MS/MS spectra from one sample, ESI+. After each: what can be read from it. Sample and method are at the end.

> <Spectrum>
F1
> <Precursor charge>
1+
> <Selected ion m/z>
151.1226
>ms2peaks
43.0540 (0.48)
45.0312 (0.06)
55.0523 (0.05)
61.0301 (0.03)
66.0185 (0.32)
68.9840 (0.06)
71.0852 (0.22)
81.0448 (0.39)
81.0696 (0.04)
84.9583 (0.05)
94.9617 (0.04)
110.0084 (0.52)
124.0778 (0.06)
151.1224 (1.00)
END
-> Ion formula probably C9H15N2+. (p = 0.85). tR 100 s.
Chance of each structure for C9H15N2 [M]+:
  1-pentylpyrazin-1-ium, CCCCC[n+]1ccncc1, p=0.19
  1-pentylpyridazin-1-ium, CCCCC[n+]1ccccn1, p=0.19
  1-pentylpyrimidin-1-ium, CCCCC[n+]1cccnc1, p=0.08
  1-(3-methylbutyl)pyrazin-1-ium, CC(C)CC[n+]1ccncc1, p=0.04
  not listed, p=0.50
Annotated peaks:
  43.0540 C3H7+ loss of C6H8N2
  71.0852 C5H11+ loss of C4H4N2
  81.0448 C4H5N2+ loss of C5H10
  81.0696 C6H9+ loss of C3H6N2
  151.1224 C9H15N2+ (precursor)

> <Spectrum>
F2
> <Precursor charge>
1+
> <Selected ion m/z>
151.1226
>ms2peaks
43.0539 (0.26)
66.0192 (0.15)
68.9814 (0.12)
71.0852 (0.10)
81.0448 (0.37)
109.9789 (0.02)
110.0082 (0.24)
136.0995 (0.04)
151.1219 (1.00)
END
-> Ion formula probably C9H15N2+. (p = 0.85). tR 98 s.
Chance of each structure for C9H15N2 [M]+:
  1-pentylpyrazin-1-ium, CCCCC[n+]1ccncc1, p=0.19
  1-pentylpyridazin-1-ium, CCCCC[n+]1ccccn1, p=0.19
  1-pentylpyrimidin-1-ium, CCCCC[n+]1cccnc1, p=0.08
  1-(3-methylbutyl)pyrazin-1-ium, CC(C)CC[n+]1ccncc1, p=0.04
  not listed, p=0.50
Annotated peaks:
  43.0539 C3H7+ loss of C6H8N2
  71.0852 C5H11+ loss of C4H4N2
  81.0448 C4H5N2+ loss of C5H10
  151.1219 C9H15N2+ (precursor)

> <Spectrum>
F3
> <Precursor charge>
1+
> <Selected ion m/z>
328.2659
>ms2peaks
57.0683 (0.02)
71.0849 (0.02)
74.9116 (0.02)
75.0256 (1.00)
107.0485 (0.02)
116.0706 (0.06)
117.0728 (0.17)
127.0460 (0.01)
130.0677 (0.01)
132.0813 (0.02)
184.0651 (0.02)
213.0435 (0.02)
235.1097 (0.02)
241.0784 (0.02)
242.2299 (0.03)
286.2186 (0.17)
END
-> Mass differences fit C3H6 to 286.2186. Low-mass fragments fit 116.0706 C5H10NO2+. Formula candidates: C19H38NOS+ (63% of fragment height). tR 97 s.

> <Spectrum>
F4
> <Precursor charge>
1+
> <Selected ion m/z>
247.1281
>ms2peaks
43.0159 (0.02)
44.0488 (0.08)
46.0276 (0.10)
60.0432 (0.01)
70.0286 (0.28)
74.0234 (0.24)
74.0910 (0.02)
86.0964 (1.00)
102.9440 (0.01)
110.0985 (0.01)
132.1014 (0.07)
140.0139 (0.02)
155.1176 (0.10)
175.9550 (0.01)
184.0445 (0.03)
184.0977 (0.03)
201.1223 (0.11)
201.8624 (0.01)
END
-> Tentatively beta-Aspartylleucine, CC(C)CC(NC(=O)CC(N)C(=O)O)C(=O)O or a related isomer (C10H18N2O5, [M+H]+). (p = 0.50). tR 99 s.
Chance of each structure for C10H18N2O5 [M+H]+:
  beta-Aspartylleucine, CC(C)CC(NC(=O)CC(N)C(=O)O)C(=O)O, p=0.50
  not listed, p=0.50
Annotated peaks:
  44.0488 C2H6N+
  46.0276 CH4NO+
  70.0286 C3H4NO+ loss of C7H15NO4
  74.0234 C2H4NO2+ loss of C8H15NO3
  86.0964 C5H12N+ loss of C5H7NO5
  132.1014 C6H14NO2+ loss of C4H5NO3
  155.1176 C8H15N2O+ loss of C2H4O4
  201.1223 C9H17N2O3+ loss of CH2O2

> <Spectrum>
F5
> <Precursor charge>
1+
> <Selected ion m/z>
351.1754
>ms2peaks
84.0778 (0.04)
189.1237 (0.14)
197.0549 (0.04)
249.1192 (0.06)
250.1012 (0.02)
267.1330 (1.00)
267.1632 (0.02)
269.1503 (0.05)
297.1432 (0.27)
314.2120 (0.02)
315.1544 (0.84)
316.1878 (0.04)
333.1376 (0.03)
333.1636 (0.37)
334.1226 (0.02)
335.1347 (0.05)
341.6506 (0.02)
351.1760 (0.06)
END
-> Likely formula C14H26N2O8 ([M+H]+, ion C14H27N2O8+). (p = 0.81). tR 95 s.
Chance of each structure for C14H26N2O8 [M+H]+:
  CC(C)CC(NC(=O)CNCC(=O)C(O)C(O)C(O)CO)C(=O)O (in silico), p=0.09
  CC(C)CC(NC(=O)CNC(C=O)C(O)C(O)C(O)CO)C(=O)O (in silico), p=0.08
  not listed, p=0.83
Annotated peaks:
  189.1237 C8H17N2O3+ loss of C6H10O5
  267.1330 C13H19N2O4+ loss of CH8O4
  269.1503 C13H21N2O4+ loss of CH6O4
  297.1432 C14H21N2O5+ loss of 3 H2O
  315.1544 C14H23N2O6+ loss of 2 H2O
  333.1636 C14H25N2O7+ loss of H2O
  351.1760 C14H27N2O8+ (precursor)

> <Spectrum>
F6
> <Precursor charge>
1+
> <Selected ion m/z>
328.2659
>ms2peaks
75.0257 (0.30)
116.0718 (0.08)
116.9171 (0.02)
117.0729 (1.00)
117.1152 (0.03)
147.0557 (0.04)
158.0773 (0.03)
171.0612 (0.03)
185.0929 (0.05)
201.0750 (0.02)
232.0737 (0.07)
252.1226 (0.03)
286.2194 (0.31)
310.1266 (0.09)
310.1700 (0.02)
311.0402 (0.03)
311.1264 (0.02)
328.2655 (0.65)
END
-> Mass differences fit C3H6 to 286.2194. Formula candidates: C19H38NOS+ (46% of fragment height). tR 100 s.

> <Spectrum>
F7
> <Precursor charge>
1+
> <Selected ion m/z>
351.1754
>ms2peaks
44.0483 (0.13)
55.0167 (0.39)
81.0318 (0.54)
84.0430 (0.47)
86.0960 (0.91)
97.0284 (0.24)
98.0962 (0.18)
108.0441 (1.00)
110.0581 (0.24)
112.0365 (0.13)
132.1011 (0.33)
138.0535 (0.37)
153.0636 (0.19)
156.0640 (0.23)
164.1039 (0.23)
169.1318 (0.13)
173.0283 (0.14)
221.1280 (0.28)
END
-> Likely formula C14H26N2O8 ([M+H]+, ion C14H27N2O8+). This scan alone may not settle the call. (p = 0.92). tR 95 s.
Annotated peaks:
  44.0483 C2H6N+
  55.0167 C3H3O+
  84.0430 C4H6NO+
  86.0960 C5H12N+
  97.0284 C5H5O2+
  98.0962 C6H12N+
  108.0441 C6H6NO+
  132.1011 C6H14NO2+
  138.0535 C7H8NO2+
  156.0640 C7H10NO3+ loss of C7H17NO5
  173.0283 C3H9O8+ loss of C11H18N2
  221.1280 C12H17N2O2+ loss of C2H10O6

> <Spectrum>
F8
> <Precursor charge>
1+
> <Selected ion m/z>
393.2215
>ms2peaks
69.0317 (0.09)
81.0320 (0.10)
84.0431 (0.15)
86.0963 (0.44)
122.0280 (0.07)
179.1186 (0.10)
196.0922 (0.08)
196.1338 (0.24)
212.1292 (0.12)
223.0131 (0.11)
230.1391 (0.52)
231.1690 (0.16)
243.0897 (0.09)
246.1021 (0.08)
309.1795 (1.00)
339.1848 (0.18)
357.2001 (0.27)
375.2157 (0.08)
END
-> Likely formula C17H32N2O8 ([M+H]+, ion C17H33N2O8+). This scan alone may not settle the call. (p = 0.87). tR 96 s.
Annotated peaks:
  84.0431 C4H6NO+
  86.0963 C5H12N+
  196.1338 C11H18NO2+ loss of C6H15NO6
  212.1292 C14H16N2+•
  230.1391 C11H20NO4+ loss of C6H13NO4
  231.1690 C11H23N2O3+ loss of C6H10O5
  309.1795 C16H25N2O4+ loss of CH8O4
  357.2001 C17H29N2O6+ loss of 2 H2O

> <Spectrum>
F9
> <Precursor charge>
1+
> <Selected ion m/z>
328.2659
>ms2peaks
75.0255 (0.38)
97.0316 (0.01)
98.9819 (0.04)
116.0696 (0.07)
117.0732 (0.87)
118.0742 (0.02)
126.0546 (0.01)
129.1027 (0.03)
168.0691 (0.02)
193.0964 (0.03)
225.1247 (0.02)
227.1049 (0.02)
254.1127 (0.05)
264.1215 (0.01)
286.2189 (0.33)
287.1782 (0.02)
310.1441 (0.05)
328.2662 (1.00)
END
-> Mass differences fit C3H6 to 286.2189. Low-mass fragments fit 116.0696 C5H10NO2+. Formula candidates: C19H38NOS+ (48% of fragment height). tR 97 s.

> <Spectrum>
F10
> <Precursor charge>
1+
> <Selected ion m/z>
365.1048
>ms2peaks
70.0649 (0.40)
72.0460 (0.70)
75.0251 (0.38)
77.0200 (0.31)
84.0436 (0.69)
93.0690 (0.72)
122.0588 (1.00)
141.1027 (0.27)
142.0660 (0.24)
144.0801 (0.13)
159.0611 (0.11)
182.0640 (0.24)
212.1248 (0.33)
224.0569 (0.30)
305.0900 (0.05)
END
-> Low-mass fragments fit 144.0801 C10H10N+, 141.1027 C7H13N2O+, 93.0690 C7H9+, 84.0436 C4H6NO+, 70.0649 C4H8N+. Commonly read as 84.0436 (glutamate or glutamine fragment), 70.0649 (proline immonium), though other structures fit. tR 99 s.

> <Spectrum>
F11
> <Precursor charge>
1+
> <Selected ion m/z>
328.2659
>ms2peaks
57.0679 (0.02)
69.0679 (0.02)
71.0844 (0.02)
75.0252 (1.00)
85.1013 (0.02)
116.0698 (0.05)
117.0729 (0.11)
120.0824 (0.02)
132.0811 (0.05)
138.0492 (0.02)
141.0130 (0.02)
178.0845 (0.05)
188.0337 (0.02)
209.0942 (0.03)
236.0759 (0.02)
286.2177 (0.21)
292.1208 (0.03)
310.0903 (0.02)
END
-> Mass differences fit C3H6 to 286.2177. Formula candidates: C19H38NOS+ (56% of fragment height). tR 94 s.

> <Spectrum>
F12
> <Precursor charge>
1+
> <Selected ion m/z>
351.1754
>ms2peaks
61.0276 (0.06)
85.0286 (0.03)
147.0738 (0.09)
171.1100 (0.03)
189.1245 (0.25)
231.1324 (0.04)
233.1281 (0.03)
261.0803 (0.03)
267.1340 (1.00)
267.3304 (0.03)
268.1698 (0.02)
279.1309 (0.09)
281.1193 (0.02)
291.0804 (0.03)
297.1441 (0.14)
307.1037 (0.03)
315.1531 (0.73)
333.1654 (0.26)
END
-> Likely formula C14H26N2O8 ([M+H]+, ion C14H27N2O8+). (p = 0.81). tR 97 s.
Chance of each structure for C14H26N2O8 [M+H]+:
  CC(C)CC(NC(=O)CNCC(=O)C(O)C(O)C(O)CO)C(=O)O (in silico), p=0.09
  CC(C)CC(NC(=O)CNC(C=O)C(O)C(O)C(O)CO)C(=O)O (in silico), p=0.08
  not listed, p=0.83
Annotated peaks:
  61.0276 C2H5O2+
  267.1340 C13H19N2O4+ loss of CH8O4
  297.1441 C14H21N2O5+ loss of 3 H2O
  315.1531 C14H23N2O6+ loss of 2 H2O
  333.1654 C14H25N2O7+ loss of H2O

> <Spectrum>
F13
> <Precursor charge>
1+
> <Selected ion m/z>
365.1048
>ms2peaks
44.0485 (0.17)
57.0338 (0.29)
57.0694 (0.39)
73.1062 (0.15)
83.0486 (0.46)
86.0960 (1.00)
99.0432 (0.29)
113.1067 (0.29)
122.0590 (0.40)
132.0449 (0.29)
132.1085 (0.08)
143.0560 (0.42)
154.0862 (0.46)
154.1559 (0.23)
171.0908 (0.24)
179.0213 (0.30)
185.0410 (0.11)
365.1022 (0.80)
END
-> Mass differences fit C6H12O6 to 185.0410. Low-mass fragments fit 171.0908 C11H11N2+, 154.0862 C8H12NO2+, 113.1067 C6H13N2+, 86.0960 C5H12N+, 57.0694 C4H9+, 57.0338 C3H5O+, 44.0485 C2H6N+. Commonly read as 86.0960 (leucine or isoleucine immonium), though other structures fit. tR 95 s.

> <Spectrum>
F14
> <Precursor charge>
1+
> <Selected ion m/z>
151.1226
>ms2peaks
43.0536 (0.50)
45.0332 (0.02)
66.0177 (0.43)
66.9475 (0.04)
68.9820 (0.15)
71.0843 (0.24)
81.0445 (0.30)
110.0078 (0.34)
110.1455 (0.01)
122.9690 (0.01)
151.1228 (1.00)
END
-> Ion formula probably C9H15N2+. (p = 0.85). tR 95 s.
Chance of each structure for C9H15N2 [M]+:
  1-pentylpyrazin-1-ium, CCCCC[n+]1ccncc1, p=0.19
  1-pentylpyridazin-1-ium, CCCCC[n+]1ccccn1, p=0.19
  1-pentylpyrimidin-1-ium, CCCCC[n+]1cccnc1, p=0.08
  1-(3-methylbutyl)pyrazin-1-ium, CC(C)CC[n+]1ccncc1, p=0.04
  not listed, p=0.50
Annotated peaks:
  43.0536 C3H7+ loss of C6H8N2
  71.0843 C5H11+ loss of C4H4N2
  81.0445 C4H5N2+ loss of C5H10
  151.1228 C9H15N2+ (precursor)

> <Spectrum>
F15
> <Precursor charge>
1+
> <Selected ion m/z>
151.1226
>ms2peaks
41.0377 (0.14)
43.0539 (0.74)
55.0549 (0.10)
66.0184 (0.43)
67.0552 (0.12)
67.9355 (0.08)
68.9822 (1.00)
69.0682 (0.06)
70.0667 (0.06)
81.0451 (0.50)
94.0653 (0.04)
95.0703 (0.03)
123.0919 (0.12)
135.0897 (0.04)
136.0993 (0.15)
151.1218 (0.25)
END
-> Composition C9H15N2+; not identified further. (p = 0.97). tR 100 s.
Chance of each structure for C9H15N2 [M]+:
  1-pentylpyrazin-1-ium, CCCCC[n+]1ccncc1, p=0.28
  1-pentylpyridazin-1-ium, CCCCC[n+]1ccccn1, p=0.19
  1-(3-methylbutyl)pyrazin-1-ium, CC(C)CC[n+]1ccncc1, p=0.13
  1-pentylpyrimidin-1-ium, CCCCC[n+]1cccnc1, p=0.10
  not listed, p=0.30
Annotated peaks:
  41.0377 C3H5+ loss of C6H10N2
  43.0539 C3H7+ loss of C6H8N2
  55.0549 C4H7+ loss of C5H8N2
  81.0451 C4H5N2+ loss of C5H10
  94.0653 C6H8N+ loss of C3H7N
  123.0919 C7H11N2+ loss of C2H4
  136.0993 C8H12N2+•
  151.1218 C9H15N2+ (precursor)

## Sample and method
Sample origin: Penicillium atrosanguineum
MS platform: 6545 Q-TOF LC/MS
Preparation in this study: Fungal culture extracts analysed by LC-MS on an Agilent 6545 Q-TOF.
Data set: Phoenicin switch: Penicillium atrosanguineum on various growth media
